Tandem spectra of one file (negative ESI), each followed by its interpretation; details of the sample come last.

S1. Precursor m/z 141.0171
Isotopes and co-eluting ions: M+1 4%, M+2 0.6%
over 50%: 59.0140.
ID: Tentative composition C4H6NaO4-. Another ion of the same compound would help confirm this. Estimated probability 0.85. Observed at 118 s. Energy setting: 77.
Annotated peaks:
  59.0140 C2H3O2- loss of C2H3NaO2

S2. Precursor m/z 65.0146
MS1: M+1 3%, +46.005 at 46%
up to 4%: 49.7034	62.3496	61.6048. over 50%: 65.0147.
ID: Composition C3HN2-; not identified further. A better scan would help confirm this. Observed at 119 s. Energy setting: 77.

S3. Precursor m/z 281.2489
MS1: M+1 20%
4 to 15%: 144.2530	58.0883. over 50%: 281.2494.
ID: Tentative composition C18H33O2-. A better scan would help confirm this. Observed at 119 s. Energy setting: 77.

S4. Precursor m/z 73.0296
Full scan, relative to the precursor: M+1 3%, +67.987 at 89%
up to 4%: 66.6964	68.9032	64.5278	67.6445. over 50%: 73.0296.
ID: Composition C3H5O2-; not identified further. A better scan would help confirm this. Observed at 119 s. Energy setting: 77.

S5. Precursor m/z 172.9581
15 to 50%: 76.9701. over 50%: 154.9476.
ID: Tentative composition C2H5O5S2-. A better scan would help confirm this. Estimated probability 0.83. The spectrum may be mixed. Observed at 119 s. Energy setting: 77.
Annotated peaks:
  154.9476 C2H3O4S2- loss of H2O
  76.9701 CHO2S- loss of CH4O3S

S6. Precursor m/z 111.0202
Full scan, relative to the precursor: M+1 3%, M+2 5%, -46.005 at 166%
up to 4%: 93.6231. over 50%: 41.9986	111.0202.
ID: Composition C4H3N2O2-; not identified further. A better scan would help confirm this. Estimated probability 0.98. Observed at 120 s. Energy setting: 77.
Annotated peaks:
  111.0202 C4H3N2O2- precursor
  41.9986 CNO- loss of C3H3NO

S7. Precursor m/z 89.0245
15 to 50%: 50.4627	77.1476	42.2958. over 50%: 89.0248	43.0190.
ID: Composition C3H5O3-; not identified further. A better scan would help confirm this. Observed at 120 s. Energy setting: 77.

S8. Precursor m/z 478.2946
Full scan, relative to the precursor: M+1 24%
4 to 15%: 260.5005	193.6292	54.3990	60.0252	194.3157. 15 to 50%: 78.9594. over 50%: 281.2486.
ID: Likely the lipid LPE 18:1 (C23H46NO7P, [M-H]-). Estimated probability 0.81. Observed at 120 s. Energy setting: 77.
Annotated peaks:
  281.2486 C18H33O2- loss of C5H12NO5P
  78.9594 O3P-

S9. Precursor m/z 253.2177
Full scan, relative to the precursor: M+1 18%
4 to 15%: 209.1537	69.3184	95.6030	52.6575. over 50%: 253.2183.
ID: Composition C16H29O2-; not identified further. A better scan would help confirm this. Observed at 120 s. Energy setting: 77.

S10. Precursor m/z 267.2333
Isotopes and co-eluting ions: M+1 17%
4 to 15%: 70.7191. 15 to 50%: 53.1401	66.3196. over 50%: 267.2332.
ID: Tentative composition C17H31O2-. A better scan would help confirm this. Observed at 121 s. Energy setting: 77.

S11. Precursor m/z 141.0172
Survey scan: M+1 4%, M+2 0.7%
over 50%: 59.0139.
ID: Tentative composition C4H6NaO4-. Another ion of the same compound would help confirm this. Estimated probability 0.87. Observed at 122 s. Energy setting: 77.
Annotated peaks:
  59.0139 C2H3O2- loss of C2H3NaO2

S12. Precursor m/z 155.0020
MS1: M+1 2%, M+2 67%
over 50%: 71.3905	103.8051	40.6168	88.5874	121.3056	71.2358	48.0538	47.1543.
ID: Tentative composition C3H7O5S-. A better scan would help confirm this. Much of the strong signal is not assigned to this ion. Observed at 122 s. Energy setting: 77.

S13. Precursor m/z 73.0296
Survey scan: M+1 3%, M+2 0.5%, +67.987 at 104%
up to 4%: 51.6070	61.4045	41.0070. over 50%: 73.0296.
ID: Composition C3H5O2-; not identified further. A better scan would help confirm this. Observed at 122 s. Energy setting: 77.

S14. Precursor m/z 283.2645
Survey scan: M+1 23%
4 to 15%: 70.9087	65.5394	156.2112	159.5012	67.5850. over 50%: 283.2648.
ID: Composition C18H35O2-; not identified further. A better scan would help confirm this. Observed at 123 s. Energy setting: 77.

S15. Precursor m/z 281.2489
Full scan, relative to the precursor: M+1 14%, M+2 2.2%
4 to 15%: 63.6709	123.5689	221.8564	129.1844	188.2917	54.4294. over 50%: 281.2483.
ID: Composition C18H33O2-; not identified further. A better scan would help confirm this. Observed at 123 s. Energy setting: 77.

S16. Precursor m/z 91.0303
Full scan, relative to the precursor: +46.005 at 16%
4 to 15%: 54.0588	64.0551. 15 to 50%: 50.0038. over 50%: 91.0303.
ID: Likely formula C5H4N2 ([M-H]-, ion C5H3N2-). Estimated probability 0.88. Observed at 123 s. Energy setting: 77.
Chance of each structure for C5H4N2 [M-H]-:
  Pyrrole-2-carbonitrile, N#Cc1ccc[nH]1, p=0.37
  1H-pyrrole-3-carbonitrile, N#Cc1cc[nH]c1, p=0.05
  none of these, p=0.58
Annotated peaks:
  91.0303 C5H3N2- precursor
  50.0038 C3N- loss of C2H3N

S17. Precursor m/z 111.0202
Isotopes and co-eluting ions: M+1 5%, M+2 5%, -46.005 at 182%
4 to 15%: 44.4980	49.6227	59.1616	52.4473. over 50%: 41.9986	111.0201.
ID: Composition C4H3N2O2-; not identified further. A better scan would help confirm this. Estimated probability 0.98. Observed at 124 s. Energy setting: 77.
Annotated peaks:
  111.0201 C4H3N2O2- precursor
  41.9986 CNO- loss of C3H3NO

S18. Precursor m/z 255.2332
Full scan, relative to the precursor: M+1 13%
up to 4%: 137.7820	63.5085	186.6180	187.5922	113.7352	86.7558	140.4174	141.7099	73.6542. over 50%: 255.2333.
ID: Composition C16H31O2-; not identified further. A better scan would help confirm this. Observed at 124 s. Energy setting: 77.

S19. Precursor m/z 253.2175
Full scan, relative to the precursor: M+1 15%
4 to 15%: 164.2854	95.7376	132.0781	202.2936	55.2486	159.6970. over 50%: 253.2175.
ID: Composition C16H29O2-; not identified further. A better scan would help confirm this. Observed at 124 s. Energy setting: 77.

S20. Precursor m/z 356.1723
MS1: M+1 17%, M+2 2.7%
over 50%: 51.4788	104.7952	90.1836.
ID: Tentative composition C17H26NO7-. Another ion of the same compound would help confirm this. Much of the strong signal is not assigned to this ion. Observed at 125 s. Energy setting: 77.

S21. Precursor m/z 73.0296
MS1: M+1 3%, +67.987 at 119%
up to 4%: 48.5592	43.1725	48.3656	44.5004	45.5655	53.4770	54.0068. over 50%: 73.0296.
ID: Composition C3H5O2-; not identified further. A better scan would help confirm this. Observed at 126 s. Energy setting: 77.

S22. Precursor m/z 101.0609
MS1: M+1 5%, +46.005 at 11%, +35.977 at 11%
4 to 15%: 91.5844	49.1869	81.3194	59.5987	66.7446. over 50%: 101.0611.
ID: Composition C5H9O2-; not identified further. A better scan would help confirm this. Observed at 126 s. Energy setting: 77.

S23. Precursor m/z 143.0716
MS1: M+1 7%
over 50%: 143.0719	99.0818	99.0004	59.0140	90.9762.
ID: Likely formula C7H12O3 ([M-H]-, ion C7H11O3-). Estimated probability 0.75. Observed at 126 s. Energy setting: 77.
Chance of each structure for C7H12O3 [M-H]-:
  n-valeryl acetic acid, CCCCC(=O)CC(=O)O, p=0.08
  3-methyl-5-oxohexanoic acid, CC(=O)CC(C)CC(=O)O, p=0.04
  2-ethyl-3-ketopentanoic acid, CCC(=O)C(CC)C(=O)O, p=0.03
  none of these, p=0.85
Annotated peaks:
  143.0719 C7H11O3- precursor
  99.0818 C6H11O- loss of CO2
  59.0140 C2H3O2- loss of C5H8O

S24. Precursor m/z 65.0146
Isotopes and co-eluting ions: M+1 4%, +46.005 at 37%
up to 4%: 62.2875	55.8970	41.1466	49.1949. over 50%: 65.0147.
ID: Composition C3HN2-; not identified further. Another ion of the same compound would help confirm this. Observed at 126 s. Energy setting: 77.

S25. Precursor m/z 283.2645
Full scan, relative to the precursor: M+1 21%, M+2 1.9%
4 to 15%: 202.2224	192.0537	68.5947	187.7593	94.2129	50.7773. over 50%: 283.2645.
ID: Composition C18H35O2-; not identified further. A better scan would help confirm this. Observed at 127 s. Energy setting: 77.

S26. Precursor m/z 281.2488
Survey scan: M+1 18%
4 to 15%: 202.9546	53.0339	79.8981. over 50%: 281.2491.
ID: Composition C18H33O2-; not identified further. Observed at 127 s. Energy setting: 77.

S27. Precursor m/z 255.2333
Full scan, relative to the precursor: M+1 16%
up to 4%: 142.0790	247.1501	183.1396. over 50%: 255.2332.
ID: Composition C16H31O2-; not identified further. Observed at 127 s. Energy setting: 77.

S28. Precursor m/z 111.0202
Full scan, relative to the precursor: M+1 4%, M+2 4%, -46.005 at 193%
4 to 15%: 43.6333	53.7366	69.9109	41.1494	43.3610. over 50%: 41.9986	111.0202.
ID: Composition C4H3N2O2-; not identified further. A better scan would help confirm this. Estimated probability 0.98. Observed at 127 s. Energy setting: 77.
Annotated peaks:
  111.0202 C4H3N2O2- precursor
  41.9986 CNO- loss of C3H3NO

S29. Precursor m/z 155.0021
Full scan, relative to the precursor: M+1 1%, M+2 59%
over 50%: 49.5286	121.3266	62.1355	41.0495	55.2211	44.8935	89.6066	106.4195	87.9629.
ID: Tentative composition C3H7O5S-. A better scan would help confirm this. Much of the strong signal is not assigned to this ion. Observed at 129 s. Energy setting: 77.

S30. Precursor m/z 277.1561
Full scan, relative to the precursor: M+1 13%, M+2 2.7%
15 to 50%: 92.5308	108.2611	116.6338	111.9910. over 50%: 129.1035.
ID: [M-H]- of C15H22N2O3: H-Ile-Phe, CCC(C)C(N)C(=O)NC(Cc1ccccc1)C(=O)O, or an isomer much like it. Class: Carboxylic acids and derivatives. A better scan would help confirm this. Estimated probability 0.90. Observed at 129 s. Energy setting: 77.
Annotated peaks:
  129.1035 C6H13N2O- loss of C9H8O2
  111.9910 C3N2O3-•

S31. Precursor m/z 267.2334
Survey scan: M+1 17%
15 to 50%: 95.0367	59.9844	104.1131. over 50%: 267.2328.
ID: Tentative composition C17H31O2-. Observed at 129 s. Energy setting: 77.

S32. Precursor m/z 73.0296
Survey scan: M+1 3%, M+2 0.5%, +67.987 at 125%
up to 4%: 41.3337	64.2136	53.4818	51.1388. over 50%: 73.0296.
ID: Composition C3H5O2-; not identified further. A better scan would help confirm this. Observed at 129 s. Energy setting: 77.

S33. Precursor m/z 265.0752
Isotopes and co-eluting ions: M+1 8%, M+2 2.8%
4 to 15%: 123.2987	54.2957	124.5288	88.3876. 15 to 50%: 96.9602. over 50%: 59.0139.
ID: Likely formula C10H18O6S ([M-H]-, ion C10H17O6S-). A better scan would help confirm this. Estimated probability 0.74. Observed at 130 s. Energy setting: 77.
Annotated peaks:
  96.9602 HO4S- loss of C10H16O2
  59.0139 C2H3O2-

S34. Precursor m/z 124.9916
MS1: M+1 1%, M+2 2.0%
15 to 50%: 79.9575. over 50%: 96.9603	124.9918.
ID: [M-H]- of C2H6O4S, probably Ethyl sulfate, CCOS(=O)(=O)O. Class: Organic sulfuric acids and derivatives. Estimated probability 0.80. Observed at 130 s. Energy setting: 77.
Chance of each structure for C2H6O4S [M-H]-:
  Ethyl sulfate, CCOS(=O)(=O)O, p=0.80
  none of these, p=0.20
Annotated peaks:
  124.9918 C2H5O4S- precursor
  96.9603 HO4S- hydrogen sulfate

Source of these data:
Source: Escherichia coli
Acquired on: Thermo Orbitrap Exploris 240
Strain: clinical isolate
Material: bacterial cell pellet
Dose: 4x MIC
Time: 4 h
Dataset: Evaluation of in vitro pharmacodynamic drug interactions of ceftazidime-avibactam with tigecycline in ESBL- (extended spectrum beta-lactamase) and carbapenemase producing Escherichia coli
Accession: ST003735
